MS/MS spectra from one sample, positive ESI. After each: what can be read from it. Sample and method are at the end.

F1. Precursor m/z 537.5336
90.9765 [7]
184.8531 [8]
215.1244 [2]
254.2508 [6]
261.0913 [3]
281.2969 [26] "C18H37N2+"
282.2771 [100] "C18H36NO+"
283.2785 [12]
284.3175 [2]
284.8118 [6]
299.3085 [43]
300.8319 [5]
330.8955 [9]
344.8967 [4]
358.7737 [5]
377.9504 [8]
475.2350 [4]
495.3230 [3]
534.4477 [3]
534.5737 [4]
535.3929 [4]
537.5342 [91] "C34H69N2O2+ precursor"
Assignment: [M+H]+ of C34H68N2O2; a weak lead is N-[2-(hexadecanoylamino)ethyl]hexadecanamide, CCCCCCCCCCCCCCCC(=O)NCCNC(=O)CCCCCCCCCCCCCCC or something close to it. Class: Fatty Acyls. (p = 0.69). RT 508 s.
Candidates for C34H68N2O2 [M+H]+, with the chance of each: 0.69 N-[2-(hexadecanoylamino)ethyl]hexadecanamide, CCCCCCCCCCCCCCCC(=O)NCCNC(=O)CCCCCCCCCCCCCCC | 0.31 something else

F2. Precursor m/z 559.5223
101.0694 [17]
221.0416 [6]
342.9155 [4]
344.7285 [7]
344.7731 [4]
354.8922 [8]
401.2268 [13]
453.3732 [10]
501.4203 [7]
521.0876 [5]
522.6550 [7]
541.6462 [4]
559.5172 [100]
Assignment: The ion is C34H68N2NaO2+. Another ion of the same compound would help confirm this. RT 511 s.

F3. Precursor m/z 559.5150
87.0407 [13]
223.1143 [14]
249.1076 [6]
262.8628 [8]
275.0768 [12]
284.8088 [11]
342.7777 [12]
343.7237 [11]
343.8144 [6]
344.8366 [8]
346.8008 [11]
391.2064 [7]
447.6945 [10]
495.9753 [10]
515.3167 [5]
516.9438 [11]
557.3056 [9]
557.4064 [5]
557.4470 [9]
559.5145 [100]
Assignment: The ion is C34H68N2NaO2+. Another ion of the same compound would help confirm this. RT 512 s.

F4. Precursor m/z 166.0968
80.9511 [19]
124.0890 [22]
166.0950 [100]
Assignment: The ion is C8H12N3O+. A better scan would help confirm this. RT 516 s.

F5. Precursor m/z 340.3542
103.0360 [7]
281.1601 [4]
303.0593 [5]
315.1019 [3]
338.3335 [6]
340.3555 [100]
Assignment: The ion is C22H46NO+. A better scan would help confirm this. RT 519 s.

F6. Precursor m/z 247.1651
90.9735 [16]
107.9671 [11]
124.0465 [12]
124.0856 [100] "C6H10N3+"
125.0875 [24]
190.1062 [8] "C9H12N5+ (loss of C3H7N)"
247.1645 [31] "C12H19N6+ precursor"
Assignment: Tentative composition C12H19N6+. (p = 0.65). RT 522 s.

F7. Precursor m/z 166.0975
124.0859 [13] "C6H10N3+ (loss of C2H2O)"
125.0931 [7]
166.0973 [100] "C8H12N3O+ precursor"
Assignment: Tentative composition C8H12N3O+. (p = 0.56). RT 549 s.

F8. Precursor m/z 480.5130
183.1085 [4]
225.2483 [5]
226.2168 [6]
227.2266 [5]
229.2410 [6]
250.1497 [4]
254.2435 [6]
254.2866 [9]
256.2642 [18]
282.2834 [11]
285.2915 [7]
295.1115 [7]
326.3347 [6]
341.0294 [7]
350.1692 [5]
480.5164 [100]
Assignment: Tentative composition C32H66NO+. A better scan would help confirm this. RT 549 s.

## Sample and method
Species: Staphylococcus aureus
Acquired on: maXis
This injection: extract: ethyl acetate/methanol 50/50, SPE Oasis HLB; clinical group: atopic dermatitis; material: bacterial isolate extract
Dataset: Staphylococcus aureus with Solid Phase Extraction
